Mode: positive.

MsmsSpectrum(spectrum_id="F1", pepmass=263.2373, charge_state="1+", data=[(55.055, 9, "C4H7+"), (57.071, 11, "C4H9+"), (67.055, 71, "C5H7+"), (69.071, 15, "C5H9+"), (79.055, 11, "C6H7+"), (81.071, 100, "C6H9+"), (83.086, 12, "C6H11+"), (93.071, 15, "C7H9+"), (95.086, 98, "C7H11+"), (97.102, 6, "C7H13+"), (99.081, 6, "C6H11O+"), (105.070, 6, "C8H9+"), (107.086, 13, "C8H11+"), (109.102, 65, "C8H13+"), (119.086, 9, "C9H11+"), (121.102, 12, "C9H13+"), (123.117, 27, "C9H15+"), (133.102, 9, "C10H13+"), (135.117, 11, "C10H15+"), (137.133, 11, "C10H17+"), (147.117, 10, "C11H15+"), (149.133, 10, "C11H17+"), (151.148, 8, "C11H19+"), (161.133, 8, "C12H17+"), (163.149, 6, "C12H19+"), (175.148, 6, "C13H19+ (C5H12O lost)"), (245.228, 15, "C18H29+ (H2O lost)"), (263.237, 46, "C18H31O+ precursor")])
Interpretation: Ion formula C18H31O+; adduct and structure open. Likely class: Fatty Acyls. (p = 1.00). Eluted at 738 s.

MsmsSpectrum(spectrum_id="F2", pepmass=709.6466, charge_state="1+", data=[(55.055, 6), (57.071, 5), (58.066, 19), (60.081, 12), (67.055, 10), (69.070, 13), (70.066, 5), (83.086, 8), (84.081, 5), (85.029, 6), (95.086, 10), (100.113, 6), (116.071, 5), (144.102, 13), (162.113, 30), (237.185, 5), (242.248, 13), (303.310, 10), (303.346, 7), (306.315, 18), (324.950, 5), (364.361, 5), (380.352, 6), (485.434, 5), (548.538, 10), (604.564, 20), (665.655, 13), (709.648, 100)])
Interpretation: Small ions: 162.113 C7H16NO3+, 144.102 C7H14NO2+, 116.071 C5H10NO2+, 100.113 C6H14N+, 95.086 C7H11+, 85.029 C4H5O2+, 84.081 C5H10N+, 83.086 C6H11+, 70.066 C4H8N+, 69.070 C5H9+, 67.055 C5H7+, 58.066 C3H8N+, 55.055 C4H7+. No formula scored well. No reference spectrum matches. Eluted at 760 s.

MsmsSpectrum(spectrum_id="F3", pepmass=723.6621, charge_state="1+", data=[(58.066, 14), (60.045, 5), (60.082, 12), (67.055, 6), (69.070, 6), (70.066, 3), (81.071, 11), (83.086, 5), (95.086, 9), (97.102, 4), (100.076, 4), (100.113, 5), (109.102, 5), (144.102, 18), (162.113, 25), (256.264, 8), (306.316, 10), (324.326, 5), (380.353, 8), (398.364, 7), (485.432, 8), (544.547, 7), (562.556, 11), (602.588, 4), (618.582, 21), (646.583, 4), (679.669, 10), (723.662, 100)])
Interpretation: Small ions: 162.113 C7H16NO3+, 144.102 C7H14NO2+, 109.102 C8H13+, 100.113 C6H14N+, 100.076 C5H10NO+, 97.102 C7H13+, 95.086 C7H11+, 83.086 C6H11+, 70.066 C4H8N+, 69.070 C5H9+, 67.055 C5H7+, 60.045 C2H6NO+. Formula candidates: C44H87N2O5+ (74% of fragment height). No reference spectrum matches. Eluted at 819 s.

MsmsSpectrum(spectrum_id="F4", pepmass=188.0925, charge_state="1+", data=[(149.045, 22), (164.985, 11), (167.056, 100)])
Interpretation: Likely siloxane background ion. (p = 0.95). Eluted at 1021 s.

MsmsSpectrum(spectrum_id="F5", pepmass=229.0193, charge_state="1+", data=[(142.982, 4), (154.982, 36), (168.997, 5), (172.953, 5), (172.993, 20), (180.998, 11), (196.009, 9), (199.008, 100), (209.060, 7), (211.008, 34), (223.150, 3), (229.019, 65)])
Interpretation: Neutral losses: H2O to 211.008, CH2O to 199.008. No formula scored well. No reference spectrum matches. Eluted at 1022 s.

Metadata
Species: Escherichia coli
Mass spectrometer: Q Exactive HF
Genotype: cutA knockout
Treatment: CutA protein flow injection
Extract: 80% methanol
Data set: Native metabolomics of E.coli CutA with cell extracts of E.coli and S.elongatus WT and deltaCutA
